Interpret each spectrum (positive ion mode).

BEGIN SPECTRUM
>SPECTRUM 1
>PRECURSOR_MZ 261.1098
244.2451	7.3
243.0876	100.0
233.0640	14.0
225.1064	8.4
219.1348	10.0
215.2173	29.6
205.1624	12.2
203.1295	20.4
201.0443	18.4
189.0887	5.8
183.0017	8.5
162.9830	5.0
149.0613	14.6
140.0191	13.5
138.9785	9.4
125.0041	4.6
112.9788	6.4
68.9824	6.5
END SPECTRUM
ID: Tentative composition C13H18NaO4+. This ion alone may not settle the call. Some main peaks are unassigned, so the spectrum may be mixed. Observed at 367 s.

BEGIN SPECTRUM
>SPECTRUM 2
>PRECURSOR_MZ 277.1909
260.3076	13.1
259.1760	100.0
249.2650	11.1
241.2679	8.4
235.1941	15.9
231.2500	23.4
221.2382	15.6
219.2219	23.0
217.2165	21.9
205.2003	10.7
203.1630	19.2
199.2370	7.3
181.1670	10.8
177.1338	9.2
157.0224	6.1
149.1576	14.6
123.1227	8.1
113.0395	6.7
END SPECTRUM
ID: Tentative composition C16H25N2O2+. Some main peaks are unassigned, so the spectrum may be mixed. Observed at 371 s.

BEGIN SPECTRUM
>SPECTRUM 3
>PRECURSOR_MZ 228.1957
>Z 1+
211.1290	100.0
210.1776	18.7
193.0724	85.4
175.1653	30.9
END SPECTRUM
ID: The ion is C13H26NO2+. This scan alone may not settle the call. Some main peaks are unassigned, so the spectrum may be mixed. Observed at 373 s.

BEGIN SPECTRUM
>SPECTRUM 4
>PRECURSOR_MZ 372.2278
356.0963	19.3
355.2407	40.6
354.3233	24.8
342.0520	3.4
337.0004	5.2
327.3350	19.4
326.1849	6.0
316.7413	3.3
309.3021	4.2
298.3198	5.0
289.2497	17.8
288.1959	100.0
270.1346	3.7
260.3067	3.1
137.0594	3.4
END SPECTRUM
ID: Tentative composition C21H30N3O3+. Observed at 376 s.

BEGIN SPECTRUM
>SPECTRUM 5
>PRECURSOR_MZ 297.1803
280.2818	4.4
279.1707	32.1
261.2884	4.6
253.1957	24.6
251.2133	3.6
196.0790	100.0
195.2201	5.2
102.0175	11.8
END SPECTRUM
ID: The ion is C15H25N2O4+. This scan alone may not settle the call. Some main peaks are unassigned, so the spectrum may be mixed. Observed at 377 s.

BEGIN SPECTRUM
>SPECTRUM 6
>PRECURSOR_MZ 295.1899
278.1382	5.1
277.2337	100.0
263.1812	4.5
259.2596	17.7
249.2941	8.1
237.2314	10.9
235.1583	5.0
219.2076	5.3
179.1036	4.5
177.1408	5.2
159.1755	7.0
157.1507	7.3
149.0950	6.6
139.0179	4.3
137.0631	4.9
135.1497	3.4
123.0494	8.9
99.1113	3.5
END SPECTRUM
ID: The ion is C17H27O4+. This scan alone may not settle the call. Some main peaks are unassigned, so the spectrum may be mixed. Observed at 378 s.

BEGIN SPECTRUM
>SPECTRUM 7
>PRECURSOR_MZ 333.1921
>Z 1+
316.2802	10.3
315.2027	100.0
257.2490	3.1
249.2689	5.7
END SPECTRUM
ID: The ion is C17H25N4O3+. This scan alone may not settle the call. Some main peaks are unassigned, so the spectrum may be mixed. Observed at 380 s.

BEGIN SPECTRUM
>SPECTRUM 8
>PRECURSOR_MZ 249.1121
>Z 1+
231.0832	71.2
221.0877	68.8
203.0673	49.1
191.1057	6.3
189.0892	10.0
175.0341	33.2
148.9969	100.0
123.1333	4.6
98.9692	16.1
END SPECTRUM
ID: The ion is C14H17O4+. This scan alone may not settle the call. Some main peaks are unassigned, so the spectrum may be mixed. Observed at 382 s.

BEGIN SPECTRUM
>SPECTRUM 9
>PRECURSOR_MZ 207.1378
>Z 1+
207.1380	100.0 <C13H19O2+ precursor>
189.1638	1.1
189.1278	3.3 <C13H17O+ loss of H2O>
189.0910	13.8
179.1067	2.0 <C11H15O2+ loss of C2H4>
165.1136	1.5
165.0912	3.8 <C10H13O2+ loss of C3H6>
164.9303	3.1
163.1119	3.1 <C11H15O+ loss of C2H4O>
161.0962	5.8 <C11H13O+ loss of C2H6O>
151.0754	7.0 <C9H11O2+ loss of C4H8>
149.0962	6.6 <C10H13O+ loss of C3H6O>
147.0806	2.8 <C10H11O+ loss of C3H8O>
135.0805	3.6 <C9H11O+ loss of C4H8O>
133.0647	1.4 <C9H9O+ loss of C4H10O>
123.0804	1.7 <C8H11O+ loss of C5H8O>
121.0645	1.1 <C8H9O+ loss of C5H10O>
95.0487	1.0 <C6H7O+ loss of C7H12O>
END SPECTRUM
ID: Ion C13H19O2+, likely [M+H]+ of C13H18O2; structure open. (p = 0.73). Observed at 384 s.

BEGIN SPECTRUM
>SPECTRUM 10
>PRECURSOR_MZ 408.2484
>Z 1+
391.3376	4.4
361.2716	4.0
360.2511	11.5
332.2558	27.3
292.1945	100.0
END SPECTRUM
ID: Ranked ion formulas (unconfirmed): C21H34N3O5+ (score 0.50, explains 49%). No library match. Observed at 403 s.

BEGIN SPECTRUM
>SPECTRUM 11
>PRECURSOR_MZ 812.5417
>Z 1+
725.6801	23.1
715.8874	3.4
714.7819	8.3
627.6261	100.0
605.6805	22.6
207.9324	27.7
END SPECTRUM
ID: Tentative composition C44H79NO10P+. This scan alone may not settle the call. Some main peaks are unassigned, so the spectrum may be mixed. Observed at 404 s.

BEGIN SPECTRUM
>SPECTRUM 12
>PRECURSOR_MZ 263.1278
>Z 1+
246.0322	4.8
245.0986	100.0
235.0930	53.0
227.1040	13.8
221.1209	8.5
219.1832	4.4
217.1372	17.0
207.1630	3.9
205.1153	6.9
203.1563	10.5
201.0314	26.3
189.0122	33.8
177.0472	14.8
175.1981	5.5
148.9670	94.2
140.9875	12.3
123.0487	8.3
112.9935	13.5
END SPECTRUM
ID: The ion is C15H19O4+. This scan alone may not settle the call. Some main peaks are unassigned, so the spectrum may be mixed. Observed at 405 s.

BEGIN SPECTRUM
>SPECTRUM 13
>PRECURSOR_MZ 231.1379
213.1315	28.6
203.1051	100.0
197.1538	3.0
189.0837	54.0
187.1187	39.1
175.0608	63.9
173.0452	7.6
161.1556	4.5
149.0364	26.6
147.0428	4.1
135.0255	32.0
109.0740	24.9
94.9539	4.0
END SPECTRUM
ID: The ion is C15H19O2+. This scan alone may not settle the call. Some main peaks are unassigned, so the spectrum may be mixed. Observed at 407 s.

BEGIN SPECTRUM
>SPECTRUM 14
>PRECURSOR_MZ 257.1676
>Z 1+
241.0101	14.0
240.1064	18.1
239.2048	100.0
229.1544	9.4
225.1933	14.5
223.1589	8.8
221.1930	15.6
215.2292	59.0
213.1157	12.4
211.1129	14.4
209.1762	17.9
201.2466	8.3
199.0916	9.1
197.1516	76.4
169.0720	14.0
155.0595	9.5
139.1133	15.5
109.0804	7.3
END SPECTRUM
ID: No formula scored well. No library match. Observed at 411 s.

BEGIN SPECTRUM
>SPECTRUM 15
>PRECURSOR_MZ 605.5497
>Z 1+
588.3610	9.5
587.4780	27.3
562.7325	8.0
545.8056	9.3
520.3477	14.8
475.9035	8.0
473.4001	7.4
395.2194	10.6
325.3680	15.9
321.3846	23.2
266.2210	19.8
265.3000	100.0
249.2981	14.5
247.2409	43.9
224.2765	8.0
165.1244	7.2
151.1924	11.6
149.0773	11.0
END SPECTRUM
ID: Tentative composition C39H73O4+. Observed at 413 s.

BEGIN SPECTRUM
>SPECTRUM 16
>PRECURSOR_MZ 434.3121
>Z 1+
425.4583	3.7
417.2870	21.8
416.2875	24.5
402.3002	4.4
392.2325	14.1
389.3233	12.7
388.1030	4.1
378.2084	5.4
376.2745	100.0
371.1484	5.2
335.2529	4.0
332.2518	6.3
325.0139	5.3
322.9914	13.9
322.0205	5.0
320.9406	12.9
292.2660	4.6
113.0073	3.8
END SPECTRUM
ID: Tentative composition C23H40N5O3+. This scan alone may not settle the call. Observed at 423 s.

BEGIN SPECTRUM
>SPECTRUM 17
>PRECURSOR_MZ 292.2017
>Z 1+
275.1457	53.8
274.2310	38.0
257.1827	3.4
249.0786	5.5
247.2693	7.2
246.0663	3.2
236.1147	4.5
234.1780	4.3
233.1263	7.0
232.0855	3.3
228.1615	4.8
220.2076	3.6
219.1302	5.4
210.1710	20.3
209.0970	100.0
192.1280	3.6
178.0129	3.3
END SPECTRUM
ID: Tentative composition C16H26N3O2+. This scan alone may not settle the call. Some main peaks are unassigned, so the spectrum may be mixed. Observed at 433 s.

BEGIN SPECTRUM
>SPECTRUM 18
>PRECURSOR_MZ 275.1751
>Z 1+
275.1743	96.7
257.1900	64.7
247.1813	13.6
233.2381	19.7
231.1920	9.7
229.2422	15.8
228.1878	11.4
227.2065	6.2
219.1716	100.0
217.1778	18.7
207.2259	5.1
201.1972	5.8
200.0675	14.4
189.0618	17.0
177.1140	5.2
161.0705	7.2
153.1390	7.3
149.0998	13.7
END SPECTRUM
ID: Tentative composition C16H23N2O2+. This scan alone may not settle the call. Some main peaks are unassigned, so the spectrum may be mixed. Observed at 436 s.

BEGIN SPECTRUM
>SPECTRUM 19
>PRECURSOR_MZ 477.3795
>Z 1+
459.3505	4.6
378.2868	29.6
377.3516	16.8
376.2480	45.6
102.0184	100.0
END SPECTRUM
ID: By mass alone: 102.0184 C3H4NO3+. Ranked ion formulas (unconfirmed): C27H49N4O3+ (score 0.31, explains 58%). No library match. Observed at 439 s.

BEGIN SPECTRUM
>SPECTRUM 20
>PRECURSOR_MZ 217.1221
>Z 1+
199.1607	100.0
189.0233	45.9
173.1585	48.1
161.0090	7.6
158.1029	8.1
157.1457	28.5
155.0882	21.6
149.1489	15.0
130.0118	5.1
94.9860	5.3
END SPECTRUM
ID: Tentative composition C14H17O2+. This scan alone may not settle the call. Some main peaks are unassigned, so the spectrum may be mixed. Observed at 443 s.

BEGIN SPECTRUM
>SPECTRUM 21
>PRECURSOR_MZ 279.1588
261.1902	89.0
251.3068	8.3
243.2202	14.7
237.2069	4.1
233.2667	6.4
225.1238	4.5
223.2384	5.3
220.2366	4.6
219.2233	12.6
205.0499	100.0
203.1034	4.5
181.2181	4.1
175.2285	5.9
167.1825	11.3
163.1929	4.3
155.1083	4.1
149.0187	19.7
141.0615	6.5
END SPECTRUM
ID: Tentative composition C16H23O4+. Some main peaks are unassigned, so the spectrum may be mixed. Observed at 447 s.

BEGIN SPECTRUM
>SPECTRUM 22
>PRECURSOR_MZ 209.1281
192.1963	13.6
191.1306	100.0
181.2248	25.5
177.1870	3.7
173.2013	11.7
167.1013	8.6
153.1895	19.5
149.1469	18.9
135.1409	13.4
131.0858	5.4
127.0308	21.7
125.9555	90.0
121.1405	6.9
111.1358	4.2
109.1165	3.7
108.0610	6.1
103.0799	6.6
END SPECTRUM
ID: By mass alone: 131.0858 C10H11+. No formula scored well. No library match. Observed at 450 s.

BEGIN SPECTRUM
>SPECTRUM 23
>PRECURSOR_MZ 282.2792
282.2793	100.0 <C18H36NO+ precursor>
265.2527	25.8 <C18H33O+ loss of NH3>
247.2423	23.4 <C18H31+ loss of H2O + NH3>
177.1640	2.8
163.1483	3.5
156.1384	3.1 <C9H18NO+ loss of C9H18>
149.1326	4.9 <C11H17+ loss of C7H19NO>
142.1227	3.9 <C8H16NO+ loss of C10H20>
135.1169	5.6 <C10H15+ loss of C8H21NO>
128.1071	4.1 <C7H14NO+ loss of C11H22>
121.1012	3.3 <C9H13+ loss of C9H23NO>
114.0913	5.0 <C6H12NO+ loss of C12H24>
111.1168	4.9 <C8H15+ loss of C10H21NO>
111.0803	2.4 <C7H11O+ loss of C11H25N>
109.1011	3.9 <C8H13+ loss of C10H23NO>
100.0755	3.0 <C5H10NO+ loss of C13H26>
97.1009	6.2 <C7H13+ loss of C11H23NO>
95.0853	3.5 <C7H11+ loss of C11H25NO>
END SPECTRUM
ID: Tentatively the lipid FA 18:1 amide (C18H35NO, [M+H]+). (p = 0.61). Observed at 451 s.

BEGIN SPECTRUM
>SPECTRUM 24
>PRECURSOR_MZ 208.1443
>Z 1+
208.1445	100.0 <C11H18N3O+ precursor>
191.1180	5.0 <C11H15N2O+ loss of NH3>
190.1351	1.6
162.1001	2.2
152.0782	2.2
150.0998	1.8
149.0598	1.6
136.0829	1.1
135.0560	1.5 <C7H7N2O+ loss of C4H11N>
131.0503	1.3
126.0550	35.8
125.0710	33.9 <C6H9N2O+ loss of C5H9N>
124.0868	2.5 <C6H10N3+ loss of C5H8O>
108.0443	3.0 <C6H6NO+ loss of C5H12N2>
107.0602	1.5 <C6H7N2+ loss of C5H11NO>
END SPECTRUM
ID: Tentative composition C11H18N3O+. (p = 0.77). Observed at 457 s.

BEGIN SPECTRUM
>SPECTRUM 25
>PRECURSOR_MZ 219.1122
219.1138	100.0 <C12H15N2O2+ precursor>
210.1129	1.1
201.1278	0.7
192.1024	10.9 <C11H14NO2+ loss of HCN>
191.0707	10.1
190.0949	3.3
189.0915	0.6
177.0791	3.3 <C10H11NO2+•>
173.0964	1.0
164.1074	0.5 <C10H14NO+ loss of C2HNO>
151.0759	0.5 <C9H11O2+ loss of C3H4N2>
149.0601	9.8 <C9H9O2+ loss of C3H6N2>
147.0811	0.7 <C10H11O+ loss of C2H4N2O>
136.0396	6.6 <C7H6NO2+ loss of C5H9N>
135.0809	0.7 <C9H11O+ loss of C3H4N2O>
135.0556	2.5 <C7H7N2O+ loss of C5H8O>
134.0719	0.7
121.0286	1.2 <C7H5O2+ loss of C5H10N2>
END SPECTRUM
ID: Ion C12H15N2O2+, likely [M+H]+ of C12H14N2O2; structure open. (p = 0.76). Observed at 473 s.

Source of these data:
Source: Homo sapiens
Mass spectrometer: LTQ Orbitrap Velos
Study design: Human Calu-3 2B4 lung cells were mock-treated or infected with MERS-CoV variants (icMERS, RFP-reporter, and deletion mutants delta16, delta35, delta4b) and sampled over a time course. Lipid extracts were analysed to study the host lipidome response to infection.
This injection: method: lipidomics, positive mode; material: Calu-3 2B4 cells; treatment: MERS-CoV delta4b mutant infection; time: 0 hours
Dataset: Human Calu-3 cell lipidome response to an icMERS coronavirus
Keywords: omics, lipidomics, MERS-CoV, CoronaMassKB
